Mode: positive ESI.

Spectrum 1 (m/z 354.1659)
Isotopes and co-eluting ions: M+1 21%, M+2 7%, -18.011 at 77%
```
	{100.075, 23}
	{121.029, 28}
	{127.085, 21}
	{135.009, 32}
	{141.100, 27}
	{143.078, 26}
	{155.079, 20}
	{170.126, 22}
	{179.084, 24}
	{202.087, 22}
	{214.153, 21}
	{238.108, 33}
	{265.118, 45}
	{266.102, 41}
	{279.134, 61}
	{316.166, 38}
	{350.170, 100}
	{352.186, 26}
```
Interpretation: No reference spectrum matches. No formula scored well. Neutral losses: C2H5NO2 to 279.134. tR 993 s. Energy setting: 26.

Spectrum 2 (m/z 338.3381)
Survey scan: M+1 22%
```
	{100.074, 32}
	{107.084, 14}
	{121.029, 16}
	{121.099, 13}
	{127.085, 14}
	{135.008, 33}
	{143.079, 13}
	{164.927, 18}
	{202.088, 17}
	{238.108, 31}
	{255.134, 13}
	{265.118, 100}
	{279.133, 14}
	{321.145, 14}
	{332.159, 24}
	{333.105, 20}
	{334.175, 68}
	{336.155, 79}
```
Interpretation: The ion is C22H44NO+. This scan alone may not settle the call. Some main peaks are unassigned, so the spectrum may be mixed. tR 1003 s. Energy setting: 24.6.

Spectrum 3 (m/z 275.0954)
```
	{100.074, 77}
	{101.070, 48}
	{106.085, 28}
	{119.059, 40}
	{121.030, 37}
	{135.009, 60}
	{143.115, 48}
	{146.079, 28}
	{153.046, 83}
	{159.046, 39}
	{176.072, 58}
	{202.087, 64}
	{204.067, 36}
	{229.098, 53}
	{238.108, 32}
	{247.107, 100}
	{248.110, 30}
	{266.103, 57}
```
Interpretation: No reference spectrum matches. No formula scored well. Fragments with one fitting formula: 146.079 C6H12NO3+, 119.059 C7H7N2+, 106.085 C4H12NO2+, 101.070 C4H9N2O+. tR 1008 s. Energy setting: 20.

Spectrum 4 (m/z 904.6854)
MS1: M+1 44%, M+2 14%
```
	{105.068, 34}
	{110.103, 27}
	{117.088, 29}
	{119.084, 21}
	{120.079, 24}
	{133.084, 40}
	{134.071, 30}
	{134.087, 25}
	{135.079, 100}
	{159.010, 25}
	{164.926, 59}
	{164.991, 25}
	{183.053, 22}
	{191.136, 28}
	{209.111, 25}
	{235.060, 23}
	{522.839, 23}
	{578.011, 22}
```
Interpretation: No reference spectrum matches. No formula scored well. Fragments with one fitting formula: 120.079 C8H10N+, 105.068 C8H9+. tR 1000 s. Energy setting: 70.

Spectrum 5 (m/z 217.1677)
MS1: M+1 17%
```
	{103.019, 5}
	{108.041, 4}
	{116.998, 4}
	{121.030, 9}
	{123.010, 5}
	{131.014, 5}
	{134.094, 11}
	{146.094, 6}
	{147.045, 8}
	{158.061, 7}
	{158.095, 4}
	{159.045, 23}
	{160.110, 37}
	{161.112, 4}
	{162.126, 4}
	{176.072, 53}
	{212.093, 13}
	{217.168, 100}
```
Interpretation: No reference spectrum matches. No formula scored well. Fragments with one fitting formula: 162.126 C11H16N+, 160.110 C11H14N+, 158.095 C11H12N+. tR 1011 s. Energy setting: 15.

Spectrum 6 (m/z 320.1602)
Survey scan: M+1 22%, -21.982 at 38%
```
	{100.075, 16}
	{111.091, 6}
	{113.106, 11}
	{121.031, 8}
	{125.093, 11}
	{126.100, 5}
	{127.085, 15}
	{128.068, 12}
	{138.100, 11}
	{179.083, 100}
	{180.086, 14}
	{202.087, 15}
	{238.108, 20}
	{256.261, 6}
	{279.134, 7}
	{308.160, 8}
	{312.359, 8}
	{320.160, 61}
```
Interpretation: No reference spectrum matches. No formula scored well. Fragments with one fitting formula: 113.106 C6H13N2+, 111.091 C6H11N2+. tR 992 s. Energy setting: 23.

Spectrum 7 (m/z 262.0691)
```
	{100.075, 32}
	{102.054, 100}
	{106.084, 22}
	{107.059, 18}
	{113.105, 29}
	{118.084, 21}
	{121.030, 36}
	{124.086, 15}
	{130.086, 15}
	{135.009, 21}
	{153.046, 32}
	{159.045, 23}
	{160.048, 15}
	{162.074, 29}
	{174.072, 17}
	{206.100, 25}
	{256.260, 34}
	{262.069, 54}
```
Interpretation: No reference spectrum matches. No formula scored well. Fragments with one fitting formula: 107.059 C6H7N2+, 102.054 C4H8NO2+. tR 991 s. Energy setting: 18.5.

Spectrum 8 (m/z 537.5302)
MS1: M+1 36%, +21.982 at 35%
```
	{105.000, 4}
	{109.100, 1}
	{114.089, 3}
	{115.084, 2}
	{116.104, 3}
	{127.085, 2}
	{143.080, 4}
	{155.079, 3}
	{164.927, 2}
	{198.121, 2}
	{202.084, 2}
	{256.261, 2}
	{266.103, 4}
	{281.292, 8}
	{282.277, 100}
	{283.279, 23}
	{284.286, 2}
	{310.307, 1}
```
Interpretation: Tentatively N-[2-(hexadecanoylamino)ethyl]hexadecanamide, CCCCCCCCCCCCCCCC(=O)NCCNC(=O)CCCCCCCCCCCCCCC or a related isomer (C34H68N2O2, [M+H]+). tR 1010 s. Energy setting: 41.
Chance of each structure for C34H68N2O2 [M+H]+: 64% N-[2-(hexadecanoylamino)ethyl]hexadecanamide, CCCCCCCCCCCCCCCC(=O)NCCNC(=O)CCCCCCCCCCCCCCC | 36% not listed
Peak formulas, by exact mass: 143.080 = C6H11N2O2+ | 281.292 = C18H37N2+ | 282.277 = C18H36NO+

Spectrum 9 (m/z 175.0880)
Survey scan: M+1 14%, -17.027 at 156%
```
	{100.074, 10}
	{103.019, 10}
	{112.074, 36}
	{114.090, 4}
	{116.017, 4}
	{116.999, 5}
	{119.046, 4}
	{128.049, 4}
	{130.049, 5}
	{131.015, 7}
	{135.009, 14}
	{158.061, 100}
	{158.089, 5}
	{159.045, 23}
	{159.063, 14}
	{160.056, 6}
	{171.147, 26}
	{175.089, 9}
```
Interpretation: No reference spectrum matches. Ranked ion formulas (unconfirmed): C7H15N2OS+, score 0.08. Neutral losses: NH3 to 158.061. tR 994 s. Energy setting: 12.

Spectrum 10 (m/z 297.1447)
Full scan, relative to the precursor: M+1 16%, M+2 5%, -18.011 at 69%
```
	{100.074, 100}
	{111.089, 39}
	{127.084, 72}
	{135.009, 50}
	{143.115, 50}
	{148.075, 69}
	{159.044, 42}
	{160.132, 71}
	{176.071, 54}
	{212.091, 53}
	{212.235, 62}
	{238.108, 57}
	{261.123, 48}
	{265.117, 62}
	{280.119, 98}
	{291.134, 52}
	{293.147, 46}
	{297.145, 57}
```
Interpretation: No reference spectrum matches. No formula scored well. Neutral losses: 2 H2O to 261.123. tR 996 s. Energy setting: 21.

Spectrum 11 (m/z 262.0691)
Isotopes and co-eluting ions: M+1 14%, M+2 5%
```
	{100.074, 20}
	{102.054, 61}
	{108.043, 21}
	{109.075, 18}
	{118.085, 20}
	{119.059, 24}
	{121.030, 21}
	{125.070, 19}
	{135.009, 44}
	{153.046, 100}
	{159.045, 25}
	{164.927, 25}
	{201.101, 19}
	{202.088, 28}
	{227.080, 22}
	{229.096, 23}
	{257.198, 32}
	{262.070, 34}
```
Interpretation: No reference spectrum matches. No formula scored well. Fragments with one fitting formula: 119.059 C7H7N2+, 118.085 C5H12NO2+, 109.075 C6H9N2+, 102.054 C4H8NO2+. tR 1012 s. Energy setting: 18.5.

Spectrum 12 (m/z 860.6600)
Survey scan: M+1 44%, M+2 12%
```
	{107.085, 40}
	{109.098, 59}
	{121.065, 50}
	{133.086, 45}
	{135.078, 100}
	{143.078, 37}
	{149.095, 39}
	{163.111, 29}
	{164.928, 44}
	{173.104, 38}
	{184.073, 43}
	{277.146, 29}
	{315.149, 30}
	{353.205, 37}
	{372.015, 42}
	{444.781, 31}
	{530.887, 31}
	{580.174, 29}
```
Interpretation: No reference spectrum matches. No formula scored well. Fragments with one fitting formula: 163.111 C11H15O+, 149.095 C10H13O+, 121.065 C8H9O+, 107.085 C8H11+. tR 1000 s. Energy setting: 66.

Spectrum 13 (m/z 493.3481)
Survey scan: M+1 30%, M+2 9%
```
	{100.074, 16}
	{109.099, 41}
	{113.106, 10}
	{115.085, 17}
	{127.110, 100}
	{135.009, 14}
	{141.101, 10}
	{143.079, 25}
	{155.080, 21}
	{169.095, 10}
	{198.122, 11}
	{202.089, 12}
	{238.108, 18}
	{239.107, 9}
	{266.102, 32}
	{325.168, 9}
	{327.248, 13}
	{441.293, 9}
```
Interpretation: Best ion formula, uncertain: C27H50NaO6+. Another ion of the same compound would help confirm this. tR 1004 s. Energy setting: 37.

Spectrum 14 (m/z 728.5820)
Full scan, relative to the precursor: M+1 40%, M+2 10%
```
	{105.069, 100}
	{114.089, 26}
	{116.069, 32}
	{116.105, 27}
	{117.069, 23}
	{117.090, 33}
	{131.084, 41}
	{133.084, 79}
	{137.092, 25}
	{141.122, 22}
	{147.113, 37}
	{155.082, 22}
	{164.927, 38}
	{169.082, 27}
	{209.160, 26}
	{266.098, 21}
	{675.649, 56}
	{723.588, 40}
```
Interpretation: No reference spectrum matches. No formula scored well. Fragments with one fitting formula: 131.084 C10H11+, 117.069 C9H9+, 116.069 C5H10NO2+, 105.069 C8H9+. tR 999 s. Energy setting: 56.

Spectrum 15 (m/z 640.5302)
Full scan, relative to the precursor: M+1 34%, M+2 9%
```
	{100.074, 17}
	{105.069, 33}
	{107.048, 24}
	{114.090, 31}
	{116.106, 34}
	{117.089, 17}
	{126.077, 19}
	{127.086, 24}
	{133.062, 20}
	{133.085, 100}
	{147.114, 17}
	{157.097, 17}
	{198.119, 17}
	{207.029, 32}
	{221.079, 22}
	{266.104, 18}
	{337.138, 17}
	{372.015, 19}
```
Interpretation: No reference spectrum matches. No formula scored well. Fragments with one fitting formula: 105.069 C8H9+. tR 1000 s. Energy setting: 49.

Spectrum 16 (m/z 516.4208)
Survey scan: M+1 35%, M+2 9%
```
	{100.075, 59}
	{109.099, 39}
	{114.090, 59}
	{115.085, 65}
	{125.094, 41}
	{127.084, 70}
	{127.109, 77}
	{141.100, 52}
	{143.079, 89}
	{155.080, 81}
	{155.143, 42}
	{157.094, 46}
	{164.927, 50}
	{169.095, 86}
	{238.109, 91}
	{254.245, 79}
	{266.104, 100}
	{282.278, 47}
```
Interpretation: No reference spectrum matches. No formula scored well. Fragments with one fitting formula: 155.143 C10H19O+, 115.085 C5H11N2O+. tR 1012 s. Energy setting: 39.

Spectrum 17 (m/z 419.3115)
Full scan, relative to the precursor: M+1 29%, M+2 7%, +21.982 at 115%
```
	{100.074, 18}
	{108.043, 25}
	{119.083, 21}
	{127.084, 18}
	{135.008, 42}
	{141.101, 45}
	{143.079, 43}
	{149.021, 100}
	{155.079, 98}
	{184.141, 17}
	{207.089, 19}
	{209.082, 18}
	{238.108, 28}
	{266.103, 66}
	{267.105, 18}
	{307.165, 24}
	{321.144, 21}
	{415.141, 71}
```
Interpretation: Best ion formula, uncertain: C26H43O4+. This scan alone may not settle the call. Some main peaks are unassigned, so the spectrum may be mixed. tR 1011 s. Energy setting: 31.

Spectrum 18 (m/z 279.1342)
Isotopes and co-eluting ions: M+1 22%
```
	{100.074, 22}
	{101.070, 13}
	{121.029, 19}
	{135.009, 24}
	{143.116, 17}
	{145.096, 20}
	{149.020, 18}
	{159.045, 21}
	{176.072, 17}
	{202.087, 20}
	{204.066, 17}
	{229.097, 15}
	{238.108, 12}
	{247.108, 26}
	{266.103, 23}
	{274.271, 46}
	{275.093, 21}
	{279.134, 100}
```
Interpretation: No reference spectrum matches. No formula scored well. Neutral losses: CH4O to 247.108. Fragments with one fitting formula: 145.096 C6H13N2O2+, 101.070 C4H9N2O+. tR 991 s. Energy setting: 20.

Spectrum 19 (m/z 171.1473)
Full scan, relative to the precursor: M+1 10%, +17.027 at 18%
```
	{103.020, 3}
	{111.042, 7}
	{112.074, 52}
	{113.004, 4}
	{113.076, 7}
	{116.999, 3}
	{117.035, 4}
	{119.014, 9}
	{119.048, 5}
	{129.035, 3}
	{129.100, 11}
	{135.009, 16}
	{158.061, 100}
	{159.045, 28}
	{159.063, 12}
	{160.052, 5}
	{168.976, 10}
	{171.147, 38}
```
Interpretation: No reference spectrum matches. No formula scored well. Neutral losses: C3H6 to 129.100, C3H9N to 112.074. tR 993 s. Energy setting: 11.

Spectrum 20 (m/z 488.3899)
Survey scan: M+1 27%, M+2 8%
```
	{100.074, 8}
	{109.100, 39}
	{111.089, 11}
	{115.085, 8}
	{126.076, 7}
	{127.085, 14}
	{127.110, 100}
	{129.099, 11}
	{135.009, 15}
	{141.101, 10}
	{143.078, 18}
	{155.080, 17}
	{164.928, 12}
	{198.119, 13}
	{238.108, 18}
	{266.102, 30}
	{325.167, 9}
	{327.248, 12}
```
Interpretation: The ion is C27H54NO6+. This scan alone may not settle the call. tR 1004 s. Energy setting: 37.

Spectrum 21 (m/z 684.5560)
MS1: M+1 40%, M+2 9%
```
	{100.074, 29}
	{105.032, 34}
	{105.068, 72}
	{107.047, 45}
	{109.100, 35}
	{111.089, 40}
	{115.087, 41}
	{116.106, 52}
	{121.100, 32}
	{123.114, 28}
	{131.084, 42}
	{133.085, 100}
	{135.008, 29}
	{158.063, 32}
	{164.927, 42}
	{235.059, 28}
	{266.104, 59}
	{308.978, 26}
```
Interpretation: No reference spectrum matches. No formula scored well. Fragments with one fitting formula: 131.084 C10H11+, 121.100 C9H13+, 109.100 C8H13+, 105.068 C8H9+. tR 1000 s. Energy setting: 52.3.

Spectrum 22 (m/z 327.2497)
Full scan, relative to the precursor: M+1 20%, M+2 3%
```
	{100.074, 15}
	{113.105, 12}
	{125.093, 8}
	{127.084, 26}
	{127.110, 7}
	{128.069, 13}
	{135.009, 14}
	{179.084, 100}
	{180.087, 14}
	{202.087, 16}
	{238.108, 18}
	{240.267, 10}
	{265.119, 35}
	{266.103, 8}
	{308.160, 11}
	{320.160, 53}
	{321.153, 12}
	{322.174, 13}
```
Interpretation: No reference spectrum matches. No formula scored well. Fragments with one fitting formula: 113.105 C6H13N2+. tR 1008 s. Energy setting: 24.

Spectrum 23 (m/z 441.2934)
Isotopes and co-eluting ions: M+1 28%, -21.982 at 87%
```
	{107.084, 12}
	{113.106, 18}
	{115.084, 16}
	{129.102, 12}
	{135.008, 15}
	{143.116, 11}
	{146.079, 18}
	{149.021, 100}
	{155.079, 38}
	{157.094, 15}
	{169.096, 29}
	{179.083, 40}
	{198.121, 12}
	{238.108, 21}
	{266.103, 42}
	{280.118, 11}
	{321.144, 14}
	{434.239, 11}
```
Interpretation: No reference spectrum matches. No formula scored well. Fragments with one fitting formula: 146.079 C6H12NO3+, 113.106 C6H13N2+, 107.084 C8H11+. tR 1010 s. Energy setting: 33.

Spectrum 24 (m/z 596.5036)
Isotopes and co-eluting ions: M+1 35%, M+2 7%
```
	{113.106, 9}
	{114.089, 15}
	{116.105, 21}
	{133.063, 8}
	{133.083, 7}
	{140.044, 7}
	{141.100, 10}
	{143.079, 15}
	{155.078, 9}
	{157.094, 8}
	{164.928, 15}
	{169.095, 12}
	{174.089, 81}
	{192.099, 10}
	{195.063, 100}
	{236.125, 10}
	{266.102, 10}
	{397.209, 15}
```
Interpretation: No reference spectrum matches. No formula scored well. Fragments with one fitting formula: 140.044 C5H6N3O2+, 113.106 C6H13N2+. tR 1004 s. Energy setting: 45.

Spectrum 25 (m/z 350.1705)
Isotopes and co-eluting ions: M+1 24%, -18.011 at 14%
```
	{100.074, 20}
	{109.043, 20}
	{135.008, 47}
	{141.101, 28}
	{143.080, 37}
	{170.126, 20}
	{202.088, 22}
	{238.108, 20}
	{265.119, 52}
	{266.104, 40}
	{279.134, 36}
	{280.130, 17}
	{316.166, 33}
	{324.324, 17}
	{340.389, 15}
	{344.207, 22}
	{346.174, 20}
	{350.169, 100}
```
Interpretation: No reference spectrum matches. No formula scored well. Fragments with one fitting formula: 143.080 C6H11N2O2+. tR 1003 s. Energy setting: 26.

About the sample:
Species: Homo sapiens
MS platform: Agilent 6550 QTOF
Sample metadata: method: HILIC positive mode; material: follicular fluid; sample source: Follicular fluid; fertility status: Control
Study: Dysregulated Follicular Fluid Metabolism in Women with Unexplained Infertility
